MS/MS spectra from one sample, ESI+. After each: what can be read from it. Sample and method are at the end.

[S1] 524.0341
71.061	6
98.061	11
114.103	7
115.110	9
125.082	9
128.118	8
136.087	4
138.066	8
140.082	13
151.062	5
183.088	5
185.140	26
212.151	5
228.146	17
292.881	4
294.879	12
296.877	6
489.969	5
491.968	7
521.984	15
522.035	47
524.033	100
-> Fragments with one fitting formula: 71.061 C3H7N2+. RT 6.0 min.

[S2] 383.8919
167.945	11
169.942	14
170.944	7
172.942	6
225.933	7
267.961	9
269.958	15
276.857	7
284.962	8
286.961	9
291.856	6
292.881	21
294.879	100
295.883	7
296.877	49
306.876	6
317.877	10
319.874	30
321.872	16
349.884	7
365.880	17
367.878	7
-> Likely inorganic or metal-containing ion. Estimated probability 0.80. RT 6.0 min.

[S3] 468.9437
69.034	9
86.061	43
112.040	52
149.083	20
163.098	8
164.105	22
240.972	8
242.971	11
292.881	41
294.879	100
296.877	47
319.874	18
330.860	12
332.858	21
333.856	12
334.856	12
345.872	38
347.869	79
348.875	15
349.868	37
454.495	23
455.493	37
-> Likely inorganic or metal-containing ion. Estimated probability 0.80. RT 6.3 min.

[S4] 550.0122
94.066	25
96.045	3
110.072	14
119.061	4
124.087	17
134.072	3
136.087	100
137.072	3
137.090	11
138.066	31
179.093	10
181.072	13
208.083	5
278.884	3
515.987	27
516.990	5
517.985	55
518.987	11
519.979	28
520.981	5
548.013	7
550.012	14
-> Neutral losses: CH4O to 517.985. Fragments with one fitting formula: 94.066 C6H8N+. RT 6.0 min.

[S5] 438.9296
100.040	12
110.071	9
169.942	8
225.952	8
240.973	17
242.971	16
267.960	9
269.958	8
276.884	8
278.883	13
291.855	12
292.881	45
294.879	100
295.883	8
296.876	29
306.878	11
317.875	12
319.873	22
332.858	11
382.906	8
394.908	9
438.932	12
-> Likely inorganic or metal-containing ion. Estimated probability 0.80. RT 6.3 min.

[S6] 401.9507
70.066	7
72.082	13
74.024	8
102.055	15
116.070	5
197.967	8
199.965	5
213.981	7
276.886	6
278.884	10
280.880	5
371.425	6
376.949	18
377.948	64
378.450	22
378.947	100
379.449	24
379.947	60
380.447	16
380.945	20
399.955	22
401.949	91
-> Likely inorganic or metal-containing ion. Estimated probability 0.80. RT 6.1 min.

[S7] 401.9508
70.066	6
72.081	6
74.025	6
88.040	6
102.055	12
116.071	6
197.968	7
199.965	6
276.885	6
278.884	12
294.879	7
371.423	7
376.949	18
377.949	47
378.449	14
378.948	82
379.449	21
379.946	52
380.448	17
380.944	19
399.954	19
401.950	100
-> Likely inorganic or metal-containing ion. Estimated probability 0.80. RT 6.1 min.

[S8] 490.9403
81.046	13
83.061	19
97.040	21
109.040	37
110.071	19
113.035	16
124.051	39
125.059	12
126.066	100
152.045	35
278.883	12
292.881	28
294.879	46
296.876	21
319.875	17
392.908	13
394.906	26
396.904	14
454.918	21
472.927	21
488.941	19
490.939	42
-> Likely inorganic or metal-containing ion. Estimated probability 0.80. RT 6.1 min.

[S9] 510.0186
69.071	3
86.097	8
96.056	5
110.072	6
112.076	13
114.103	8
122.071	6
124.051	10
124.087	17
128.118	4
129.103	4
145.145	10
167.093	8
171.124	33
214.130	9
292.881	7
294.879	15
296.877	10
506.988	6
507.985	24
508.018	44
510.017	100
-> Fragments with one fitting formula: 145.145 C6H17N4+, 86.097 C5H12N+, 69.071 C5H9+. RT 6.0 min.

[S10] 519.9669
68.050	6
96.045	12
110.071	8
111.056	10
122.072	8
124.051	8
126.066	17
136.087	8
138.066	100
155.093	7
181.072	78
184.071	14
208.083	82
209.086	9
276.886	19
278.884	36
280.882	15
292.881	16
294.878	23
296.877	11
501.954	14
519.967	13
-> Neutral losses: H2O to 501.954. Fragments with one fitting formula: 111.056 C5H7N2O+, 68.050 C4H6N+. Ranked ion formulas (unconfirmed): C16H15BrN3O10S+ (100% of fragment height). RT 6.3 min.

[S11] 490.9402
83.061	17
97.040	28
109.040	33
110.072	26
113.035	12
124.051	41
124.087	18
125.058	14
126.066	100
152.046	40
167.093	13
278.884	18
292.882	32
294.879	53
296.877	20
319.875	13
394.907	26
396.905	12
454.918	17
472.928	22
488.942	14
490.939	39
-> Likely inorganic or metal-containing ion. Estimated probability 0.80. RT 6.1 min.

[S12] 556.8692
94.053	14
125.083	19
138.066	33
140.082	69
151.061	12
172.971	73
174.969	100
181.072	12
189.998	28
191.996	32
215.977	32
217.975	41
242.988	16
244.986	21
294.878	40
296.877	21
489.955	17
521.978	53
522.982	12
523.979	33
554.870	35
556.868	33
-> Likely inorganic or metal-containing ion. Estimated probability 0.80. RT 6.1 min.

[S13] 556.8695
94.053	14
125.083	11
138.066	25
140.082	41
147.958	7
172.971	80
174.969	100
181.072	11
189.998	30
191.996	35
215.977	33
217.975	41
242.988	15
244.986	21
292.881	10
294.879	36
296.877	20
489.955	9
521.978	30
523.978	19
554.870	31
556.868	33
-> Likely inorganic or metal-containing ion. Estimated probability 0.80. RT 6.1 min.

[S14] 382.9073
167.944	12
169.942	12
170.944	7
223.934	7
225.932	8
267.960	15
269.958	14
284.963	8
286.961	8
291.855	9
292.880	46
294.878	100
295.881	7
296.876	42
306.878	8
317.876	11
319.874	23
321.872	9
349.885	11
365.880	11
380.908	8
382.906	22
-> Likely inorganic or metal-containing ion. Estimated probability 0.80. RT 6.0 min.

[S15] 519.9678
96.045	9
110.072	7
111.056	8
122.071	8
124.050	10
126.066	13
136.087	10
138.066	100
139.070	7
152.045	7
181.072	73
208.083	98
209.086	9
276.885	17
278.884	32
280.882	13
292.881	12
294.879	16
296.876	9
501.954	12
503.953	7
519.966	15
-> Neutral losses: H2O to 501.954. Fragments with one fitting formula: 111.056 C5H7N2O+. RT 6.2 min.

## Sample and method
Sample origin: Verongula (sponge)
Material: frozen sponge tissue
Method: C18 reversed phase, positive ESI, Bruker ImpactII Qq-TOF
Extract: dichloromethane-methanol (1:1)
Title: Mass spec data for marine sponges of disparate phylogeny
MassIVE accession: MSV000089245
